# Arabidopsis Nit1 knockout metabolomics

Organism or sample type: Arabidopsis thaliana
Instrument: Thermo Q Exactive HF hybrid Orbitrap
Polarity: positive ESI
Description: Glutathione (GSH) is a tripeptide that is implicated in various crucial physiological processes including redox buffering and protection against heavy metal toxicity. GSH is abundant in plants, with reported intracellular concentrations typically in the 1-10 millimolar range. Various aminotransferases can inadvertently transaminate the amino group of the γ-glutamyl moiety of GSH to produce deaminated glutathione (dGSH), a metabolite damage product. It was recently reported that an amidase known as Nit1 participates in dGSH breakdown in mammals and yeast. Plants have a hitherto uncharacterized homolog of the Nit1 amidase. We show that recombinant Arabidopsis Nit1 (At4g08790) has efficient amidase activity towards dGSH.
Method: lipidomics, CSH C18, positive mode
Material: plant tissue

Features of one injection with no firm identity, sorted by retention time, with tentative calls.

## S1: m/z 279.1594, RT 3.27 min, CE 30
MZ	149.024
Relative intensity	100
[M+H]+ of C16H22O4; a weak lead is Dibutyl phthalate, CCCCOC(=O)c1ccccc1C(=O)OCCCC or something close to it. Class: Benzene and substituted derivatives. Confidence 0.61.
Peak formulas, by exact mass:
149.024 = C8H5O3+
Ranked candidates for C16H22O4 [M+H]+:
Dibutyl phthalate, CCCCOC(=O)c1ccccc1C(=O)OCCCC (0.44)
Diisobutyl phthalate, CC(C)COC(=O)c1ccccc1C(=O)OCC(C)C (0.06)
Octyl hydrogen phthalate, CCCCCCCCOC(=O)c1ccccc1C(=O)O (0.05)
other (0.45)

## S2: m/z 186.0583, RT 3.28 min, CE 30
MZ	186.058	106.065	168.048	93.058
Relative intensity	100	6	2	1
Ion formula probably C8H12NO2S+. The call may need more than this one scan. Confidence 0.58.
Peak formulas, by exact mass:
186.058 = C8H12NO2S+ precursor
168.048 = C8H10NOS+
106.065 = C7H8N+
93.058 = C6H7N+•

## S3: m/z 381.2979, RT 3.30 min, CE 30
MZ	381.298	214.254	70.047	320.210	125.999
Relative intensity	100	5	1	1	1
The ion is C21H42NaO4+. This ion alone may not settle the call.

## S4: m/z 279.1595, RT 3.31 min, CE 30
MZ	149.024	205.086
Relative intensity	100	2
[M+H]+ of C16H22O4; a weak lead is Dibutyl phthalate, CCCCOC(=O)c1ccccc1C(=O)OCCCC or something close to it. Confidence 0.58.
Peak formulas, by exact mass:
149.024 = C8H5O3+
Ranked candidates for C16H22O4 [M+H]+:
Dibutyl phthalate, CCCCOC(=O)c1ccccc1C(=O)OCCCC (0.44)
Diisobutyl phthalate, CC(C)COC(=O)c1ccccc1C(=O)OCC(C)C (0.06)
Octyl hydrogen phthalate, CCCCCCCCOC(=O)c1ccccc1C(=O)O (0.05)
other (0.45)

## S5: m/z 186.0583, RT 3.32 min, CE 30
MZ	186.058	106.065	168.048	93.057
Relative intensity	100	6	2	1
Ion formula probably C8H12NO2S+. The call may need more than this one scan. Confidence 0.72.
Peak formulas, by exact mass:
186.058 = C8H12NO2S+ precursor
168.048 = C8H10NOS+
106.065 = C7H8N+
93.057 = C6H7N+•

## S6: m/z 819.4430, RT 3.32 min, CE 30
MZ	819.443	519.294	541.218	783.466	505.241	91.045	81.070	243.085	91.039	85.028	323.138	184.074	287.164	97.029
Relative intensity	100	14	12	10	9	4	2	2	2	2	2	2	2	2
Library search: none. Formula: undetermined. Neutral losses: HCl to 783.466. Fragments with one fitting formula: 97.029 C5H5O2+, 91.039 C3H7O3+, 85.028 C4H5O2+, 81.070 C6H9+.

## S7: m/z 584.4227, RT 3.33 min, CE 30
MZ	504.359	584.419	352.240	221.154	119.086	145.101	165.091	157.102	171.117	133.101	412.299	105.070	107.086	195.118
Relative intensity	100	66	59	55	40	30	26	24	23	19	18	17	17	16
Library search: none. Formula: undetermined. Fragments with one fitting formula: 171.117 C13H15+, 157.102 C12H13+, 145.101 C11H13+, 133.101 C10H13+, 119.086 C9H11+, 107.086 C8H11+, 105.070 C8H9+.

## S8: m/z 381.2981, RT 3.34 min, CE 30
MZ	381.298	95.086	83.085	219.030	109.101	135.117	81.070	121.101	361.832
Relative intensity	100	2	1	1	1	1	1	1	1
Probably MG 18:0, C21H42O4, as [M+Na]+. This ion alone may not settle the call. Confidence 0.73.
Peak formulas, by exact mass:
381.298 = C21H42NaO4+ precursor
135.117 = C10H15+
109.101 = C8H13+
95.086 = C7H11+
83.085 = C6H11+
81.070 = C6H9+

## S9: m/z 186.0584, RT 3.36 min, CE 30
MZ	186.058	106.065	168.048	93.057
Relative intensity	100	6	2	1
Ion formula probably C8H12NO2S+. The call may need more than this one scan. Confidence 0.73.
Peak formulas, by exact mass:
186.058 = C8H12NO2S+ precursor
168.048 = C8H10NOS+
106.065 = C7H8N+
93.057 = C6H7N+•

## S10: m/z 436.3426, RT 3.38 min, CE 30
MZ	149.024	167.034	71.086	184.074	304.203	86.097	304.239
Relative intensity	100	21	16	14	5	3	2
Ion C26H46NO4+, likely [M+NH4]+ of C26H42O4; structure open. Confidence 0.92.
Peak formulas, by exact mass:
184.074 = C9H12O4+•
167.034 = C8H7O4+
149.024 = C8H5O3+
71.086 = C5H11+
Ranked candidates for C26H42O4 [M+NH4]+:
Dinonyl phthalate, CCCCCCCCCOC(=O)c1ccccc1C(=O)OCCCCCCCCC (0.11)
Octyl decyl phthalate, CCCCCCCCCCOC(=O)c1ccccc1C(=O)OCCCCCCCC (0.05)
1-O-heptyl 2-O-undecyl benzene-1,2-dicarboxylate, CCCCCCCCCCCOC(=O)c1ccccc1C(=O)OCCCCCCC (0.04)
bis(2-ethylheptyl) benzene-1,2-dicarboxylate, CCCCCC(CC)COC(=O)c1ccccc1C(=O)OCC(CC)CCCCC (0.03)
other (0.77)

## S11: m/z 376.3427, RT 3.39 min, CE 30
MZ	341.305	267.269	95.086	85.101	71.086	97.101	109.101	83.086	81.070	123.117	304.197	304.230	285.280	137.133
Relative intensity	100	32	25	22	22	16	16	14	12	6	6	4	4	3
Probably MG 18:0, C21H42O4, as [M+NH4]+. Confidence 0.71.
Peak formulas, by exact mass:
341.305 = C21H41O3+
267.269 = C18H35O+
123.117 = C9H15+
109.101 = C8H13+
97.101 = C7H13+
95.086 = C7H11+
85.101 = C6H13+
83.086 = C6H11+
81.070 = C6H9+
71.086 = C5H11+

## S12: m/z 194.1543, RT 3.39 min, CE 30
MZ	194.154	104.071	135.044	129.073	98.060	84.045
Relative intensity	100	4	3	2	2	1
Ion formula probably C12H20NO+. The call may need more than this one scan.

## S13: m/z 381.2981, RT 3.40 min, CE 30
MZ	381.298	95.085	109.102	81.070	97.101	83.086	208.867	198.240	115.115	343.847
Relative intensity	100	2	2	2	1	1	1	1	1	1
Probably MG 18:0, C21H42O4, as [M+Na]+. This ion alone may not settle the call. Confidence 0.73.
Peak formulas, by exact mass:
381.298 = C21H42NaO4+ precursor
109.102 = C8H13+
97.101 = C7H13+
95.085 = C7H11+
83.086 = C6H11+
81.070 = C6H9+

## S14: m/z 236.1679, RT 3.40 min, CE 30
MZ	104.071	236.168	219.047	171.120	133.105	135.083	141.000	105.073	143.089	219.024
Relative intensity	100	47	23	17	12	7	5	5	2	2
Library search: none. Formula candidates: C11H26NO2S+ (score 0.71, explains 57%). If C11H26NO2S+: main product ions: 171.120 C10H19S+, 135.083 C6H15OS+, 133.105 C7H17S+, 104.071 C4H10NO2+.

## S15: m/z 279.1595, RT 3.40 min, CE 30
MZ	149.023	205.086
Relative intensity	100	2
[M+H]+ of C16H22O4; a weak lead is Dibutyl phthalate, CCCCOC(=O)c1ccccc1C(=O)OCCCC or something close to it. Class: Benzene and substituted derivatives. Confidence 0.57.
Peak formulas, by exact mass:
149.023 = C8H5O3+
Ranked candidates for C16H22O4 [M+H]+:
Dibutyl phthalate, CCCCOC(=O)c1ccccc1C(=O)OCCCC (0.44)
Diisobutyl phthalate, CC(C)COC(=O)c1ccccc1C(=O)OCC(C)C (0.06)
Octyl hydrogen phthalate, CCCCCCCCOC(=O)c1ccccc1C(=O)O (0.05)
other (0.45)

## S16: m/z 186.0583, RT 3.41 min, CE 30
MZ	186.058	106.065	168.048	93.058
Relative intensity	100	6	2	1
Ion formula probably C8H12NO2S+. The call may need more than this one scan. Confidence 0.67.
Peak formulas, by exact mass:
186.058 = C8H12NO2S+ precursor
168.048 = C8H10NOS+
106.065 = C7H8N+
93.058 = C6H7N+•

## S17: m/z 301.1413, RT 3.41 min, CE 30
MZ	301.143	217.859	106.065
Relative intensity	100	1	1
The ion is C16H22NaO4+. This ion alone may not settle the call.

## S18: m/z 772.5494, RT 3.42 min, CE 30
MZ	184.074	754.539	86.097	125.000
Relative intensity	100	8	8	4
Probably PC 34:3;O, C42H78NO9P, as [M+H]+. Confidence 0.86.
Peak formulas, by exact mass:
754.539 = C42H77NO8P+
184.074 = C5H15NO4P+
86.097 = C5H12N+

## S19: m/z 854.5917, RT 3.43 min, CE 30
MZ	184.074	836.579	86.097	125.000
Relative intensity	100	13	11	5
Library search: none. Formula: undetermined. Neutral losses: H2O to 836.579. Fragments with one fitting formula: 86.097 C5H12N+.

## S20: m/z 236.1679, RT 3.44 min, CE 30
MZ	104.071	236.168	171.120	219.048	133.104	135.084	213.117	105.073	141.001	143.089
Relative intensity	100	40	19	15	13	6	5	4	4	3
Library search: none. Formula candidates: C11H26NO2S+ (score 0.70, explains 74%). If C11H26NO2S+: fragment formulas: 171.120 C10H19S+, 135.084 C6H15OS+, 133.104 C7H17S+, 104.071 C4H10NO2+.

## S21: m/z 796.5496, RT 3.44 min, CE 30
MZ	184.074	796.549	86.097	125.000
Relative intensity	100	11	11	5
Ion C44H79NO9P+, likely [M+H]+ of C44H78NO9P; structure open. Class: Glycerophospholipids. Confidence 0.80.
Peak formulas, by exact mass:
796.549 = C44H79NO9P+ precursor
184.074 = C5H15NO4P+
125.000 = C2H6O4P+
86.097 = C5H12N+

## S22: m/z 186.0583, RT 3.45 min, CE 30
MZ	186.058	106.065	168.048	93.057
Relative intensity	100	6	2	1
Ion formula probably C8H12NO2S+. The call may need more than this one scan. Confidence 0.58.
Peak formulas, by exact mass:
186.058 = C8H12NO2S+ precursor
168.048 = C8H10NOS+
106.065 = C7H8N+
93.057 = C6H7N+•

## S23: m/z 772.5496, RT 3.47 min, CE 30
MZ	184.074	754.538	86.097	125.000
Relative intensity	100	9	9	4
Probably PC 34:3;O, C42H78NO9P, as [M+H]+. Confidence 0.87.
Peak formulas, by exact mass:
754.538 = C42H77NO8P+
184.074 = C5H15NO4P+
125.000 = C2H6O4P+
86.097 = C5H12N+

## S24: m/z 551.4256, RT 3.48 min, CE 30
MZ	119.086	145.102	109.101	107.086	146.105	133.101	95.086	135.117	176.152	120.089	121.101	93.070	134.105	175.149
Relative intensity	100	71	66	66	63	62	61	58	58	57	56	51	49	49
[M+H-H2O]+ of C40H56O2; a weak lead is Zeaxanthin, CC(C=CC=C(C)C=CC1=C(C)CC(O)CC1(C)C)=CC=CC=C(C)C=CC=C(C)C=CC1=C(C)CC(O)CC1(C)C or something close to it. This ion alone may not settle the call. Confidence 0.57.
Peak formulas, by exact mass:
175.149 = C13H19+
145.102 = C11H13+
135.117 = C10H15+
133.101 = C10H13+
119.086 = C9H11+
109.101 = C8H13+
107.086 = C8H11+
95.086 = C7H11+
93.070 = C7H9+

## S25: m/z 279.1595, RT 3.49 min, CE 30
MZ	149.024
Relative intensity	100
[M+H]+ of C16H22O4; a weak lead is Dibutyl phthalate, CCCCOC(=O)c1ccccc1C(=O)OCCCC or something close to it. Class: Benzene and substituted derivatives. Confidence 0.57.
Peak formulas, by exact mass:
149.024 = C8H5O3+
Ranked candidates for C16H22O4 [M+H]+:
Dibutyl phthalate, CCCCOC(=O)c1ccccc1C(=O)OCCCC (0.44)
Diisobutyl phthalate, CC(C)COC(=O)c1ccccc1C(=O)OCC(C)C (0.06)
Octyl hydrogen phthalate, CCCCCCCCOC(=O)c1ccccc1C(=O)O (0.05)
MEHP, CCCCC(CC)COC(=O)c1ccccc1C(=O)O (0.03)
other (0.42)

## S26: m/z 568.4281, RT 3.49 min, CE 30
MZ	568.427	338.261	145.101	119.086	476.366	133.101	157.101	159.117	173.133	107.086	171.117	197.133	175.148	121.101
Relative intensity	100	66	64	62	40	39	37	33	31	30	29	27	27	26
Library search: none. Formula candidates: C36H59NO2P+ (score 0.18, explains 100%). Fragments with one fitting formula: 173.133 C13H17+, 171.117 C13H15+, 159.117 C12H15+, 157.101 C12H13+, 145.101 C11H13+, 133.101 C10H13+, 119.086 C9H11+, 107.086 C8H11+.

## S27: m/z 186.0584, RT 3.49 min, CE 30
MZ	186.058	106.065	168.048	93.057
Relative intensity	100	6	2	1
Ion formula probably C8H12NO2S+. The call may need more than this one scan. Confidence 0.82.
Peak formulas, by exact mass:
186.058 = C8H12NO2S+ precursor
168.048 = C8H10NOS+
106.065 = C7H8N+
93.057 = C6H7N+•

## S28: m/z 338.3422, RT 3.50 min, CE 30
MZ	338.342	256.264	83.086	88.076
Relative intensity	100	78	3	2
Ion C22H44NO+, likely [M+H]+ of C22H43NO; structure open. Confidence 0.75.
Peak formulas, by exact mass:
338.342 = C22H44NO+ precursor
256.264 = C16H34NO+
83.086 = C6H11+
Ranked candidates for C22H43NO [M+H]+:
N-cyclohexylhexadecanamide, CCCCCCCCCCCCCCCC(=O)NC1CCCCC1 (0.11)
other (0.89)

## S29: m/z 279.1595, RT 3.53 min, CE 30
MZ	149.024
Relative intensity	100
[M+H]+ of C16H22O4; a weak lead is Dibutyl phthalate, CCCCOC(=O)c1ccccc1C(=O)OCCCC or something close to it. Confidence 0.57.
Peak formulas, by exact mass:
149.024 = C8H5O3+
Ranked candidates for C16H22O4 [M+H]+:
Dibutyl phthalate, CCCCOC(=O)c1ccccc1C(=O)OCCCC (0.44)
Diisobutyl phthalate, CC(C)COC(=O)c1ccccc1C(=O)OCC(C)C (0.05)
Octyl hydrogen phthalate, CCCCCCCCOC(=O)c1ccccc1C(=O)O (0.05)
other (0.46)
